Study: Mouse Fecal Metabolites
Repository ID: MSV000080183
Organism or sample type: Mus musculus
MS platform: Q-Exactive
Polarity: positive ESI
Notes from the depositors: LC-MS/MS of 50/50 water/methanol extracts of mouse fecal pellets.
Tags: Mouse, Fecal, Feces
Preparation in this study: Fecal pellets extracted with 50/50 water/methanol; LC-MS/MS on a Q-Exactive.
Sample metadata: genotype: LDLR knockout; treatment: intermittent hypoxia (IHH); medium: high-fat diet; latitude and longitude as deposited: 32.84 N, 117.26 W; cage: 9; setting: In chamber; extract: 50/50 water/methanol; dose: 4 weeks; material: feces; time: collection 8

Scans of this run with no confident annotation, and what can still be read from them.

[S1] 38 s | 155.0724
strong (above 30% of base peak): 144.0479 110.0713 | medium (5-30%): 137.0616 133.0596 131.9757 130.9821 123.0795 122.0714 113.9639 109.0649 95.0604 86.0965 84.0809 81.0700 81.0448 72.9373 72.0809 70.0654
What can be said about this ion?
Unassigned.

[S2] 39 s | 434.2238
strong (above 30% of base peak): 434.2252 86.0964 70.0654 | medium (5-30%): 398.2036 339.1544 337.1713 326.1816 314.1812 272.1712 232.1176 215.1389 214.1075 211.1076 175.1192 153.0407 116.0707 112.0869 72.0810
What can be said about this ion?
Ion C17H32N5O8+, likely [M+H]+ of C17H31N5O8; structure open. Likely class: Carboxylic acids and derivatives.
Peak formulas, by exact mass: m/z 70.0654 C4H8N+ | m/z 72.0810 C4H10N+ | m/z 86.0964 C5H12N+ | m/z 112.0869 C5H10N3+ | m/z 116.0707 C5H10NO2+ | m/z 153.0407 C5H5N4O2+ | m/z 175.1192 C6H15N4O2+ | m/z 211.1076 C10H15N2O3+ | m/z 215.1389 C10H19N2O3+ | m/z 232.1176 C10H18NO5+ | m/z 272.1712 C11H22N5O3+ | m/z 337.1713 C12H25N4O7+ | m/z 339.1544 C16H23N2O6+ | m/z 398.2036 C17H28N5O6+ | m/z 434.2252 precursor
Structure candidates for C17H31N5O8 [M+H]+, most likely first: 0.15 N=C(N)NCCCC(NCC(=O)C(O)C(O)C(O)CO)C(=O)N1CCCC1C(=O)O (in silico) | 0.85 something else

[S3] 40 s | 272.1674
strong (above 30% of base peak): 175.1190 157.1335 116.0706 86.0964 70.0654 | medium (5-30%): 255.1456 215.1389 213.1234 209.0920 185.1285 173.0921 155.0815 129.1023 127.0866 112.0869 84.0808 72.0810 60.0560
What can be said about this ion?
Small ions: 116.0706 C5H10NO2+, 86.0964 C5H12N+, 84.0808 C5H10N+, 72.0810 C4H10N+, 70.0654 C4H8N+.

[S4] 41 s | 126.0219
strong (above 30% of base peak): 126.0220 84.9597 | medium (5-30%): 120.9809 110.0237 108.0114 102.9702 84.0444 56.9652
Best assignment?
The ion is C2H8NO3S+. Much of the strong signal is not assigned to this ion.

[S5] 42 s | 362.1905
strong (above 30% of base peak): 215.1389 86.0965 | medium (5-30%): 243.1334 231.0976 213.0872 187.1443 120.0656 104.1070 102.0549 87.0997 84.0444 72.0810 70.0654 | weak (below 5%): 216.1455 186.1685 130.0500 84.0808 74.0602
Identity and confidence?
Tentatively Leu-Thr-Glu, CC(C)CC(N)C(=O)NC(C(=O)NC(CCC(=O)O)C(=O)O)C(C)O or a related isomer (C15H27N3O7, [M+H]+). Likely class: Polypeptides.
Peak formulas, by exact mass: m/z 70.0654 C4H8N+ | m/z 72.0810 C4H10N+ | m/z 74.0602 C3H8NO+ | m/z 84.0444 C4H6NO+ | m/z 84.0808 C5H10N+ | m/z 86.0965 C5H12N+ | m/z 102.0549 C4H8NO2+ | m/z 104.1070 C5H14NO+ | m/z 120.0656 C4H10NO3+ | m/z 130.0500 C5H8NO3+ | m/z 187.1443 C9H19N2O2+ | m/z 213.0872 C9H13N2O4+ | m/z 215.1389 C10H19N2O3+ | m/z 231.0976 C9H15N2O5+ | m/z 243.1334 C11H19N2O4+
Structure candidates for C15H27N3O7 [M+H]+, most likely first: 0.09 Leu-Glu-Thr, CC(C)CC(N)C(=O)NC(CCC(=O)O)C(=O)NC(C(=O)O)C(C)O | 0.05 Ile-Glu-Thr, CCC(C)C(N)C(=O)NC(CCC(=O)O)C(=O)NC(C(=O)O)C(C)O | 0.04 Leu-Thr-Glu, CC(C)CC(N)C(=O)NC(C(=O)NC(CCC(=O)O)C(=O)O)C(C)O | 0.82 something else

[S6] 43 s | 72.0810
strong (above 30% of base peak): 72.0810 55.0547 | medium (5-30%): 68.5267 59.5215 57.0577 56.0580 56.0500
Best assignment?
Tentative composition C4H10N+. May be an in-source fragment.
Peak formulas, by exact mass: m/z 55.0547 C4H7+ | m/z 56.0500 C3H6N+ | m/z 72.0810 precursor

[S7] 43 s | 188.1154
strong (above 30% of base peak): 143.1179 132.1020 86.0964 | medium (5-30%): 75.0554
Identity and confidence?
Small ions: 86.0964 C5H12N+, 75.0554 C2H7N2O+.

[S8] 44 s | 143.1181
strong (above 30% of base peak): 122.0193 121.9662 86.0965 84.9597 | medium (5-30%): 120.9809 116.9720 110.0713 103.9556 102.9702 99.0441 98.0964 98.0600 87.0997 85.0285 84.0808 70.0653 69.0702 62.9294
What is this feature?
Tentative composition C7H15N2O+. Much of the strong signal is not assigned to this ion.

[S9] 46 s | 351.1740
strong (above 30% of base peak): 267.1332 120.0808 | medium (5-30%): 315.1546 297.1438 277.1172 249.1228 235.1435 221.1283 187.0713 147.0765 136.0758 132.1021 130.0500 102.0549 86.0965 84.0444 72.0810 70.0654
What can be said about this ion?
Ion C14H27N2O8+, likely [M+H]+ of C14H26N2O8; structure open.
Peak formulas, by exact mass: m/z 70.0654 C4H8N+ | m/z 72.0810 C4H10N+ | m/z 84.0444 C4H6NO+ | m/z 86.0965 C5H12N+ | m/z 102.0549 C4H8NO2+ | m/z 120.0808 C8H10N+ | m/z 130.0500 C5H8NO3+ | m/z 132.1021 C6H14NO2+ | m/z 136.0758 C8H10NO+ | m/z 147.0765 C5H11N2O3+ | m/z 187.0713 C7H11N2O4+ | m/z 221.1283 C12H17N2O2+ | m/z 235.1435 C13H19N2O2+ | m/z 249.1228 C13H17N2O3+ | m/z 267.1332 C13H19N2O4+ | m/z 297.1438 C14H21N2O5+ | m/z 315.1546 C14H23N2O6+

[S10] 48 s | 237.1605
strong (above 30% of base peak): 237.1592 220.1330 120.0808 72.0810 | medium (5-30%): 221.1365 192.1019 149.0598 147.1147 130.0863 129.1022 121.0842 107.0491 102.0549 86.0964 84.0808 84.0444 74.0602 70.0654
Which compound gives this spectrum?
Tentatively N-(4-aminobutyl)-3-(4-hydroxyphenyl)propanimidic acid, NCCCCNC(=O)CCc1ccc(O)cc1 (C13H20N2O2, [M+H]+).
Peak formulas, by exact mass: m/z 70.0654 C4H8N+ | m/z 72.0810 C4H10N+ | m/z 74.0602 C3H8NO+ | m/z 84.0444 C4H6NO+ | m/z 84.0808 C5H10N+ | m/z 86.0964 C5H12N+ | m/z 102.0549 C4H8NO2+ | m/z 107.0491 C7H7O+ | m/z 120.0808 C8H10N+ | m/z 129.1022 C6H13N2O+ | m/z 130.0863 C6H12NO2+ | m/z 149.0598 C9H9O2+ | m/z 192.1019 C11H14NO2+ | m/z 220.1330 C13H18NO2+ | m/z 237.1592 precursor
Structure candidates for C13H20N2O2 [M+H]+, most likely first: 0.61 N-(4-aminobutyl)-3-(4-hydroxyphenyl)propanimidic acid, NCCCCNC(=O)CCc1ccc(O)cc1 | 0.05 N-(4-aminobutyl)-3-(2-hydroxyphenyl)propanamide, NCCCCNC(=O)CCc1ccccc1O | 0.34 something else

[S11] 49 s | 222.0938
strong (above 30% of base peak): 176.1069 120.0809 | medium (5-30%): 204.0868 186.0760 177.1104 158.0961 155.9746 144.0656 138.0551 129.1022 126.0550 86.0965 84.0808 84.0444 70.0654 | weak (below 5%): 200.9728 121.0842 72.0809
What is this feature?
Formula candidates: C12H16NOS+, score 0.81. Top candidate: [M+H]+ of C12H15NOS. Assuming C12H16NOS+: fragments: 176.1069 C11H14NO+, 158.0961 C11H12N+, 120.0809 C8H10N+, 86.0965 C5H12N+, 84.0808 C5H10N+, 84.0444 C4H6NO+, 72.0809 C4H10N+, 70.0654 C4H8N+.

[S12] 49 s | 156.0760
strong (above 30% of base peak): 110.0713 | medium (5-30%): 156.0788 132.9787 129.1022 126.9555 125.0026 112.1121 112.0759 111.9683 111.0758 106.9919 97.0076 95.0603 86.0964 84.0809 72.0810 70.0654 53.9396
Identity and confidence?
[M+H]+ of C6H9N3O2, probably histidine, NC(Cc1c[nH]cn1)C(=O)O. Likely class: Carboxylic acids and derivatives.
Peak formulas, by exact mass: m/z 70.0654 C4H8N+ | m/z 72.0810 C4H10N+ | m/z 84.0809 C5H10N+ | m/z 95.0603 C5H7N2+ | m/z 110.0713 C5H8N3+ histidine immonium
Structure candidates for C6H9N3O2 [M+H]+, most likely first: 0.76 histidine, NC(Cc1c[nH]cn1)C(=O)O | 0.24 something else

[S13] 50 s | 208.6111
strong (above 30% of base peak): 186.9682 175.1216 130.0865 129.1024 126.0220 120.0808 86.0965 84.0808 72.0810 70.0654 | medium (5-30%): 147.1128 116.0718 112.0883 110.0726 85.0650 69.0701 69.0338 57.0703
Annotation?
No annotation.

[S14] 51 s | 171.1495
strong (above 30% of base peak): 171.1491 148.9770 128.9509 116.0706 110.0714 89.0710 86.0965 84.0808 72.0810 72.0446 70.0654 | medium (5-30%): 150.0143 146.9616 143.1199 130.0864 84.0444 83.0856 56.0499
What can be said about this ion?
Ion C9H19N2O+, likely [M+H]+ of C9H18N2O; structure open.
Peak formulas, by exact mass: m/z 56.0499 C3H6N+ | m/z 70.0654 C4H8N+ | m/z 72.0446 C3H6NO+ | m/z 72.0810 C4H10N+ | m/z 83.0856 C6H11+ | m/z 84.0444 C4H6NO+ | m/z 84.0808 C5H10N+ | m/z 86.0965 C5H12N+ | m/z 89.0710 C3H9N2O+ | m/z 171.1491 precursor

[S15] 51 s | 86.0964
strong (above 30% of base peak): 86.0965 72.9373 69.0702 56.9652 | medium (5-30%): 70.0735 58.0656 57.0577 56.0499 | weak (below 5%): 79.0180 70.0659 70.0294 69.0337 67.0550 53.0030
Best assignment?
Ion C5H12N+, likely [M+H]+ of C5H11N; structure open.
Peak formulas, by exact mass: m/z 56.0499 C3H6N+ | m/z 58.0656 C3H8N+ | m/z 69.0702 C5H9+ | m/z 86.0965 precursor
Structure candidates for C5H11N [M+H]+, most likely first: 0.16 Piperidine, C1CCNCC1 | 0.07 pentan-2-imine, CCCC(C)=N | 0.77 something else

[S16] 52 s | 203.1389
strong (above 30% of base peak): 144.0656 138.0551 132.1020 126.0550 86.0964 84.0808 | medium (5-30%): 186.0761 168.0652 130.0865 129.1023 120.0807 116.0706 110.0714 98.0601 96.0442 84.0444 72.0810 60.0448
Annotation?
Ion C9H19N2O3+, likely [M+H]+ of C9H18N2O3; structure open. Likely class: Carboxylic acids and derivatives.
Peak formulas, by exact mass: m/z 60.0448 C2H6NO+ | m/z 72.0810 C4H10N+ | m/z 84.0444 C4H6NO+ | m/z 84.0808 C5H10N+ | m/z 86.0964 C5H12N+ | m/z 96.0442 C5H6NO+ | m/z 98.0601 C5H8NO+ | m/z 116.0706 C5H10NO2+ | m/z 120.0807 C8H10N+ | m/z 126.0550 C6H8NO2+ | m/z 129.1023 C6H13N2O+ | m/z 130.0865 C6H12NO2+ | m/z 132.1020 C6H14NO2+ | m/z 144.0656 C6H10NO3+
Structure candidates for C9H18N2O3 [M+H]+, most likely first: 0.07 Ala-Ile, CCC(C)C(NC(=O)C(C)N)C(=O)O | 0.06 Ala-Leu, CC(C)CC(NC(=O)C(C)N)C(=O)O | 0.87 something else

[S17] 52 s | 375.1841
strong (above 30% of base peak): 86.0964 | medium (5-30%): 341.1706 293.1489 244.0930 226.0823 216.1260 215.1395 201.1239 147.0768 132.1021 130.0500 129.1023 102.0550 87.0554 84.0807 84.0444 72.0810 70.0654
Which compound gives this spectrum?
Tentative composition C15H27N4O7+.
Peak formulas, by exact mass: m/z 70.0654 C4H8N+ | m/z 72.0810 C4H10N+ | m/z 84.0444 C4H6NO+ | m/z 84.0807 C5H10N+ | m/z 86.0964 C5H12N+ | m/z 87.0554 C3H7N2O+ | m/z 102.0550 C4H8NO2+ | m/z 129.1023 C6H13N2O+ | m/z 130.0500 C5H8NO3+ | m/z 132.1021 C6H14NO2+ | m/z 147.0768 C5H11N2O3+ | m/z 201.1239 C9H17N2O3+ | m/z 215.1395 C10H19N2O3+ | m/z 216.1260 C13H16N2O+• | m/z 226.0823 C9H12N3O4+ | m/z 244.0930 C9H14N3O5+

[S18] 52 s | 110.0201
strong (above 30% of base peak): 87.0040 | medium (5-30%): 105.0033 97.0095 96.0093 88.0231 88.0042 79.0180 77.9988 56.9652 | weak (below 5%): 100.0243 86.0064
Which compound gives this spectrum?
Reads as magnesium adduct ion (MgC2H4N3O+). This scan alone may not settle the call.

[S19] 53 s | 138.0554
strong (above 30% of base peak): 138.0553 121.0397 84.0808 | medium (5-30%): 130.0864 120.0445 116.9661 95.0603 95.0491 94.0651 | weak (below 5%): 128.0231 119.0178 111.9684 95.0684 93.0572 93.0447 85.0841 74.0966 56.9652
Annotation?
The ion is C7H8NO2+.

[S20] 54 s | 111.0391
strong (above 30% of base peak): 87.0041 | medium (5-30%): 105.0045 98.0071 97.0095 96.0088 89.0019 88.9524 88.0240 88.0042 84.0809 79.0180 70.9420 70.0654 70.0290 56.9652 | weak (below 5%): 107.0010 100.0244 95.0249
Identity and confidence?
No confident match or formula.

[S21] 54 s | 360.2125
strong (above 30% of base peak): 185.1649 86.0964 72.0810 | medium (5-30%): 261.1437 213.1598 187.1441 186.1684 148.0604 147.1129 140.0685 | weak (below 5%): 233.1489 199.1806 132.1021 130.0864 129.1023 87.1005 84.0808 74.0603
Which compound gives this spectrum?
Tentatively Leu-Val-Glu, CC(C)CC(N)C(=O)NC(C(=O)NC(CCC(=O)O)C(=O)O)C(C)C or a related isomer (C16H29N3O6, [M+H]+). Likely class: Polypeptides.
Peak formulas, by exact mass: m/z 72.0810 C4H10N+ | m/z 74.0603 C3H8NO+ | m/z 84.0808 C5H10N+ | m/z 86.0964 C5H12N+ | m/z 130.0864 C6H12NO2+ | m/z 147.1129 C6H15N2O2+ | m/z 148.0604 C5H10NO4+ | m/z 185.1649 C10H21N2O+ | m/z 187.1441 C9H19N2O2+ | m/z 199.1806 C11H23N2O+ | m/z 213.1598 C11H21N2O2+ | m/z 233.1489 C10H21N2O4+ | m/z 261.1437 C11H21N2O5+
Structure candidates for C16H29N3O6 [M+H]+, most likely first: 0.08 Leu-Val-Glu, CC(C)CC(N)C(=O)NC(C(=O)NC(CCC(=O)O)C(=O)O)C(C)C | 0.06 Val-Leu-Glu, CC(C)CC(NC(=O)C(N)C(C)C)C(=O)NC(CCC(=O)O)C(=O)O | 0.86 something else

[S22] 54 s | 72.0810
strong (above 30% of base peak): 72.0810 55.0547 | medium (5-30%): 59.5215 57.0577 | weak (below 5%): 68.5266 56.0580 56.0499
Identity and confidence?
Tentative composition C4H10N+. May be an in-source fragment.
Peak formulas, by exact mass: m/z 55.0547 C4H7+ | m/z 72.0810 precursor

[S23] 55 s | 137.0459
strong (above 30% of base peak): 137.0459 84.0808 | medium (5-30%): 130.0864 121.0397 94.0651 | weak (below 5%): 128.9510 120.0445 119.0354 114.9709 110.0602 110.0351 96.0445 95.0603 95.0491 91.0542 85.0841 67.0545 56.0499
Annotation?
Ion C5H5N4O+, likely [M+H]+ of C5H4N4O; structure open.

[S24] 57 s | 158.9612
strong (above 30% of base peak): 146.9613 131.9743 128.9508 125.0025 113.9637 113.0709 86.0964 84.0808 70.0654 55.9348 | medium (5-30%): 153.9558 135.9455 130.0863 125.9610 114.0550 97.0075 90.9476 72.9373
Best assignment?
Reads as iron adduct ion (FeC3H5NO3+).

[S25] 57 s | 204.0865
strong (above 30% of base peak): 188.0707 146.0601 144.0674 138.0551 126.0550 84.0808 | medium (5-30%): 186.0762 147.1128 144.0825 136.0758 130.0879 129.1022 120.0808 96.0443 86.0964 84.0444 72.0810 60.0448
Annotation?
The ion is C8H14NO5+.
